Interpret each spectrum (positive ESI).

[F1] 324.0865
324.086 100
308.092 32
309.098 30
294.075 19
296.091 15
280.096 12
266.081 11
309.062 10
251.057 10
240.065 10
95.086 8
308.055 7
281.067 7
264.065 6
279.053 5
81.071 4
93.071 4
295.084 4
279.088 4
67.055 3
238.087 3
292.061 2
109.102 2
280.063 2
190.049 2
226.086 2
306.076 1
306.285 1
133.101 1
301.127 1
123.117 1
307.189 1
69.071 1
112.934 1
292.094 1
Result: Likely formula C18H13NO5 ([M+H]+, ion C18H14NO5+). Collision energy 27.5.
Annotated peaks: 67.055 C5H7+ | 226.086 C14H12NO2+ | 238.087 C15H12NO2+ | 240.065 C14H10NO3+ | 251.057 C15H9NO3+• | 264.065 C16H10NO3+ | 266.081 C16H12NO3+ | 279.053 C16H9NO4+• | 279.088 C17H13NO3+• | 280.096 C17H14NO3+ | 281.067 C16H11NO4+• | 292.061 C17H10NO4+ | 294.075 C17H12NO4+ | 295.084 C17H13NO4+• | 296.091 C17H14NO4+ | 306.076 C18H12NO4+ | 308.055 C17H10NO5+ | 324.086 precursor

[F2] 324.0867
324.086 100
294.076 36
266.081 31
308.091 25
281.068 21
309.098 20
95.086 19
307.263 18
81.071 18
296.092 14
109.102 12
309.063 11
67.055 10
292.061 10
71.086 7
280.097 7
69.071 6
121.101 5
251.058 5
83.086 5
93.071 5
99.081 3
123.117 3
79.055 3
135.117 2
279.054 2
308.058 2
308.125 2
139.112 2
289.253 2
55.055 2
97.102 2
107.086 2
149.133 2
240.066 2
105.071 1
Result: Likely formula C18H13NO5 ([M+H]+, ion C18H14NO5+). Collision energy 27.5.
Annotated peaks: 55.055 C4H7+ | 67.055 C5H7+ | 79.055 C6H7+ | 105.071 C8H9+ | 240.066 C14H10NO3+ | 251.058 C15H9NO3+• | 266.081 C16H12NO3+ | 280.097 C17H14NO3+ | 281.068 C16H11NO4+• | 292.061 C17H10NO4+ | 294.076 C17H12NO4+ | 296.092 C17H14NO4+ | 309.063 C17H11NO5+• | 324.086 precursor

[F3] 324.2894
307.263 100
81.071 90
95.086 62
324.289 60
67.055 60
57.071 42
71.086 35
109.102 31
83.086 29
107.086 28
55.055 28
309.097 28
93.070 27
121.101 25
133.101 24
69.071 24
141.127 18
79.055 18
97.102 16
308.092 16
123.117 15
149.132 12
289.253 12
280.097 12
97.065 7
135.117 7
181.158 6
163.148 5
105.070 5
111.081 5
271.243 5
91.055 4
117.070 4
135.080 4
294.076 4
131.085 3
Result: Likely formula C20H34O2 ([M+NH4]+, ion C20H38NO2+). Collision energy 27.5.
Annotated peaks: 55.055 C4H7+ | 57.071 C4H9+ | 67.055 C5H7+ | 69.071 C5H9+ | 71.086 C5H11+ | 79.055 C6H7+ | 81.071 C6H9+ | 83.086 C6H11+ | 91.055 C7H7+ | 93.070 C7H9+ | 95.086 C7H11+ | 97.065 C6H9O+ | 97.102 C7H13+ | 105.070 C8H9+ | 107.086 C8H11+ | 109.102 C8H13+ | 111.081 C7H11O+ | 121.101 C9H13+ | 123.117 C9H15+ | 133.101 C10H13+ | 135.117 C10H15+ | 141.127 C9H17O+ | 149.132 C11H17+ | 163.148 C12H19+ | 181.158 C12H21O+ | 271.243 C20H31+ | 289.253 C20H33O+ | 307.263 C20H35O2+ | 324.289 precursor

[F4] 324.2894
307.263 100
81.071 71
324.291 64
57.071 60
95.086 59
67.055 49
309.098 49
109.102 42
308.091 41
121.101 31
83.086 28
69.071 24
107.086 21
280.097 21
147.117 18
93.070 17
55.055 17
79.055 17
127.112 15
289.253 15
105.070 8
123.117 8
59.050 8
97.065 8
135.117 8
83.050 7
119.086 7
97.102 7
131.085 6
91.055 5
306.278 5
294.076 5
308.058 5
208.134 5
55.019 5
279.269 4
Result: Likely formula C20H34O2 ([M+NH4]+, ion C20H38NO2+). Collision energy 27.5.
Annotated peaks: 55.019 C3H3O+ | 55.055 C4H7+ | 57.071 C4H9+ | 59.050 C3H7O+ | 67.055 C5H7+ | 79.055 C6H7+ | 81.071 C6H9+ | 83.050 C5H7O+ | 83.086 C6H11+ | 91.055 C7H7+ | 93.070 C7H9+ | 95.086 C7H11+ | 97.065 C6H9O+ | 97.102 C7H13+ | 105.070 C8H9+ | 107.086 C8H11+ | 109.102 C8H13+ | 119.086 C9H11+ | 121.101 C9H13+ | 123.117 C9H15+ | 127.112 C8H15O+ | 131.085 C10H11+ | 135.117 C10H15+ | 147.117 C11H15+ | 279.269 C19H35O+ | 289.253 C20H33O+ | 306.278 C20H36NO+ | 307.263 C20H35O2+ | 324.291 precursor

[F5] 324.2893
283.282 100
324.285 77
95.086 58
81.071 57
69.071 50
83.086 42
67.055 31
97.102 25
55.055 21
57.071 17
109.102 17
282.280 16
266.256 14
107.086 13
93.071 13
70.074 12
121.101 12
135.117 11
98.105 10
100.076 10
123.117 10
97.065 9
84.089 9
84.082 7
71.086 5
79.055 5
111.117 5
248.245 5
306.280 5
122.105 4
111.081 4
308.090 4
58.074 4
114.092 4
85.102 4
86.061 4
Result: Mass differences fit C2H2O to 282.280. Small ions: 135.117 C10H15+, 123.117 C9H15+, 121.101 C9H13+, 109.102 C8H13+, 107.086 C8H11+, 100.076 C5H10NO+, 97.102 C7H13+, 97.065 C6H9O+, 95.086 C7H11+, 93.071 C7H9+, 83.086 C6H11+. Formula: undetermined. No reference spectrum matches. Collision energy 27.5.

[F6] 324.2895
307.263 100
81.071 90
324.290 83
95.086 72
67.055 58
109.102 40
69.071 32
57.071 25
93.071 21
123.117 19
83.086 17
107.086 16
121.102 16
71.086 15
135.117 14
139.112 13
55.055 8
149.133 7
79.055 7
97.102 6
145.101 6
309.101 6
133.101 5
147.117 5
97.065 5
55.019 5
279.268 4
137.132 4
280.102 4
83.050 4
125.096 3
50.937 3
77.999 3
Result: Likely formula C20H34O2 ([M+NH4]+, ion C20H38NO2+). Collision energy 27.5.
Annotated peaks: 55.019 C3H3O+ | 55.055 C4H7+ | 57.071 C4H9+ | 67.055 C5H7+ | 69.071 C5H9+ | 71.086 C5H11+ | 79.055 C6H7+ | 81.071 C6H9+ | 83.086 C6H11+ | 93.071 C7H9+ | 95.086 C7H11+ | 97.065 C6H9O+ | 97.102 C7H13+ | 107.086 C8H11+ | 109.102 C8H13+ | 121.102 C9H13+ | 123.117 C9H15+ | 133.101 C10H13+ | 135.117 C10H15+ | 137.132 C10H17+ | 139.112 C9H15O+ | 145.101 C11H13+ | 147.117 C11H15+ | 149.133 C11H17+ | 279.268 C19H35O+ | 307.263 C20H35O2+ | 324.290 precursor

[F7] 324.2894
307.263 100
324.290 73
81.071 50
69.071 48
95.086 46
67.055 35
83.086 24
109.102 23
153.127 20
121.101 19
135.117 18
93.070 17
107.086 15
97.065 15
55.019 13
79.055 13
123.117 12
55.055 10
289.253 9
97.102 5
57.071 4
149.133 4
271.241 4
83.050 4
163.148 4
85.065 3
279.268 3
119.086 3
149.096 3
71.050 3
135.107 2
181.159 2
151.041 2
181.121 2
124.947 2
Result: Likely formula C20H34O2 ([M+NH4]+, ion C20H38NO2+). Collision energy 27.5.
Annotated peaks: 55.019 C3H3O+ | 55.055 C4H7+ | 57.071 C4H9+ | 67.055 C5H7+ | 69.071 C5H9+ | 79.055 C6H7+ | 81.071 C6H9+ | 83.050 C5H7O+ | 83.086 C6H11+ | 93.070 C7H9+ | 95.086 C7H11+ | 97.065 C6H9O+ | 97.102 C7H13+ | 107.086 C8H11+ | 109.102 C8H13+ | 121.101 C9H13+ | 123.117 C9H15+ | 135.117 C10H15+ | 149.133 C11H17+ | 153.127 C10H17O+ | 271.241 C20H31+ | 289.253 C20H33O+ | 307.263 C20H35O2+ | 324.290 precursor

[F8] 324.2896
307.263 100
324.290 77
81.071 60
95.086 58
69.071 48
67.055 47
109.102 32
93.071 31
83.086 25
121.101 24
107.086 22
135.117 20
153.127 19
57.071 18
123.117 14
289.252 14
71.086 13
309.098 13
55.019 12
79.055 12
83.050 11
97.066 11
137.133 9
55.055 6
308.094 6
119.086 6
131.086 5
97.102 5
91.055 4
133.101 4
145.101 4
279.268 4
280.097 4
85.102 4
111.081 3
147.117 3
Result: Likely formula C20H34O2 ([M+NH4]+, ion C20H38NO2+). Collision energy 27.5.
Annotated peaks: 55.019 C3H3O+ | 55.055 C4H7+ | 57.071 C4H9+ | 67.055 C5H7+ | 69.071 C5H9+ | 71.086 C5H11+ | 79.055 C6H7+ | 81.071 C6H9+ | 83.050 C5H7O+ | 83.086 C6H11+ | 91.055 C7H7+ | 93.071 C7H9+ | 95.086 C7H11+ | 97.066 C6H9O+ | 97.102 C7H13+ | 107.086 C8H11+ | 109.102 C8H13+ | 119.086 C9H11+ | 121.101 C9H13+ | 123.117 C9H15+ | 131.086 C10H11+ | 133.101 C10H13+ | 135.117 C10H15+ | 137.133 C10H17+ | 145.101 C11H13+ | 153.127 C10H17O+ | 289.252 C20H33O+ | 307.263 C20H35O2+ | 324.290 precursor

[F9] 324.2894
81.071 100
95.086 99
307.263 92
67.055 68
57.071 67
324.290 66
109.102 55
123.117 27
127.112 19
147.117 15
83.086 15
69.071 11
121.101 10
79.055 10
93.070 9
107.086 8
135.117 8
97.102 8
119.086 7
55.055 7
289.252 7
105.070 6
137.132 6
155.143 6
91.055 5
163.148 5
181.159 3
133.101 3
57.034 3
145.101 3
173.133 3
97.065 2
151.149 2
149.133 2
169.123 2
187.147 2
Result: Likely formula C20H34O2 ([M+NH4]+, ion C20H38NO2+). Collision energy 27.5.
Annotated peaks: 55.055 C4H7+ | 57.071 C4H9+ | 67.055 C5H7+ | 69.071 C5H9+ | 79.055 C6H7+ | 81.071 C6H9+ | 83.086 C6H11+ | 91.055 C7H7+ | 93.070 C7H9+ | 95.086 C7H11+ | 97.102 C7H13+ | 105.070 C8H9+ | 107.086 C8H11+ | 109.102 C8H13+ | 119.086 C9H11+ | 121.101 C9H13+ | 123.117 C9H15+ | 127.112 C8H15O+ | 135.117 C10H15+ | 137.132 C10H17+ | 147.117 C11H15+ | 155.143 C10H19O+ | 163.148 C12H19+ | 289.252 C20H33O+ | 307.263 C20H35O2+ | 324.290 precursor

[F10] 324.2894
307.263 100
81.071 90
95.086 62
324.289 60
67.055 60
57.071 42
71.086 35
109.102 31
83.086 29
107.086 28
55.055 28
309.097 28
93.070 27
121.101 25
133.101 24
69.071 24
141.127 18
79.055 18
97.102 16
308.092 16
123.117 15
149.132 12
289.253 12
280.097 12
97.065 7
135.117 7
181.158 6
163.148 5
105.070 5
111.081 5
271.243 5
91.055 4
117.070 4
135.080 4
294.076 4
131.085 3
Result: Likely formula C20H34O2 ([M+NH4]+, ion C20H38NO2+). Collision energy 27.5.
Annotated peaks: 55.055 C4H7+ | 57.071 C4H9+ | 67.055 C5H7+ | 69.071 C5H9+ | 71.086 C5H11+ | 79.055 C6H7+ | 81.071 C6H9+ | 83.086 C6H11+ | 91.055 C7H7+ | 93.070 C7H9+ | 95.086 C7H11+ | 97.065 C6H9O+ | 97.102 C7H13+ | 105.070 C8H9+ | 107.086 C8H11+ | 109.102 C8H13+ | 111.081 C7H11O+ | 121.101 C9H13+ | 123.117 C9H15+ | 133.101 C10H13+ | 135.117 C10H15+ | 141.127 C9H17O+ | 149.132 C11H17+ | 163.148 C12H19+ | 181.158 C12H21O+ | 271.243 C20H31+ | 289.253 C20H33O+ | 307.263 C20H35O2+ | 324.289 precursor

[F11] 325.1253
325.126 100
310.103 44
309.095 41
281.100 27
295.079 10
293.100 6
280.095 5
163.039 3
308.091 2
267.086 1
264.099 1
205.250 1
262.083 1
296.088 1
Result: Mass differences fit CH4O to 293.100. Formula candidates: C14H22NaO7+ (score 0.29, explains 85%). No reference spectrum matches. Collision energy 27.5.

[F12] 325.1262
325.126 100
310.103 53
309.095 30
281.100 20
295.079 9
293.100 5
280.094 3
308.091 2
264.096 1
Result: Formula candidates: C20H21O2S+ (score 0.20, explains 88%). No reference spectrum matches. Collision energy 27.5.

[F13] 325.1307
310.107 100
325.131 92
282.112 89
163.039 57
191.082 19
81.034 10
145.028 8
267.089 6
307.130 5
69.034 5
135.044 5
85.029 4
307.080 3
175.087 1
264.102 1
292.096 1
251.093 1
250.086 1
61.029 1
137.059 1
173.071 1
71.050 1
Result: Formula candidates: C15H22N2O4P+ (score 0.31, explains 85%). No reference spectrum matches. Collision energy 27.5.

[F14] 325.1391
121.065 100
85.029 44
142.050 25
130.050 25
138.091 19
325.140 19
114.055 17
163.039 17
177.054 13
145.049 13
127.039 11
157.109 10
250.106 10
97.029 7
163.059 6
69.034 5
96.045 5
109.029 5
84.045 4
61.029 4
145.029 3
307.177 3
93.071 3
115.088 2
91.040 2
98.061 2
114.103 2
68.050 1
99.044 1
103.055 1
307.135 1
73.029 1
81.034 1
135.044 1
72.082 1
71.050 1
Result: Tentative composition C15H21N2O6+. Collision energy 27.5.
Annotated peaks: 69.034 C4H5O+ | 84.045 C4H6NO+ | 85.029 C4H5O2+ | 96.045 C5H6NO+ | 97.029 C5H5O2+ | 109.029 C6H5O2+ | 114.055 C5H8NO2+ | 121.065 C8H9O+ | 127.039 C6H7O3+ | 130.050 C5H8NO3+ | 138.091 C8H12NO+ | 142.050 C6H8NO3+ | 145.049 C6H9O4+ | 163.039 C9H7O3+ | 163.059 C6H11O5+ | 177.054 C10H9O3+ | 325.140 precursor

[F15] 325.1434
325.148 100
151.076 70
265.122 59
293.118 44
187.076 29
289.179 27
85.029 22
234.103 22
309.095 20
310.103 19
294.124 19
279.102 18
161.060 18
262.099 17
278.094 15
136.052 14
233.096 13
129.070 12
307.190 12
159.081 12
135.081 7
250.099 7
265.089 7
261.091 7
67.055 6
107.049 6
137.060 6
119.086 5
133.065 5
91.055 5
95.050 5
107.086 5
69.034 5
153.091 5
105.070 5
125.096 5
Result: Mass differences fit CH4O to 293.118, C2H6O to 279.102, C2H4O2 to 265.122. Formula candidates: C20H21O4+ (score 0.76, explains 71%). Under C20H21O4+: main product ions: 293.118 C19H17O3+, 279.102 C18H15O3+, 265.122 C18H17O2+, 261.091 C18H13O2+, 233.096 C17H13O+, 187.076 C12H11O2+, 161.060 C10H9O2+, 159.081 C11H11O+, 153.091 C9H13O2+, 151.076 C9H11O2+, 137.060 C8H9O2+, 135.081 C9H11O+, 133.065 C9H9O+, 129.070 C10H9+, 125.096 C8H13O+, 119.086 C9H11+, 107.086 C8H11+, 107.049 C7H7O+, 105.070 C8H9+, 95.050 C6H7O+, 91.055 C7H7+, 85.029 C4H5O2+, 69.034 C4H5O+, 67.055 C5H7+. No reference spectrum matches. Collision energy 27.5.

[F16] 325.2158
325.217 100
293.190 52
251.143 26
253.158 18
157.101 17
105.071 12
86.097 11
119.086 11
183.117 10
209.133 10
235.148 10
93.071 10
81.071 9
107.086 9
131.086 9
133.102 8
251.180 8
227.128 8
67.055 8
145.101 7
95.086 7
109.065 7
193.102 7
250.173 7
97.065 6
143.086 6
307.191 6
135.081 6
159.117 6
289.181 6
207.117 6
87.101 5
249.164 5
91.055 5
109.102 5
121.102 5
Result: Mass differences fit CH4O to 293.190. Small ions: 159.117 C12H15+, 157.101 C12H13+, 145.101 C11H13+, 143.086 C11H11+, 135.081 C9H11O+, 133.102 C10H13+, 131.086 C10H11+, 121.102 C9H13+, 119.086 C9H11+, 109.102 C8H13+, 109.065 C7H9O+, 107.086 C8H11+, 105.071 C8H9+, 97.065 C6H9O+, 95.086 C7H11+, 93.071 C7H9+, 86.097 C5H12N+. Possible markers: 86.097 (leucine or isoleucine immonium). Formula: undetermined. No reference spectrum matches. Collision energy 27.5.

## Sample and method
Source given for the study: Coptis chinensis
Mass spectrometer: Q Exactive
Data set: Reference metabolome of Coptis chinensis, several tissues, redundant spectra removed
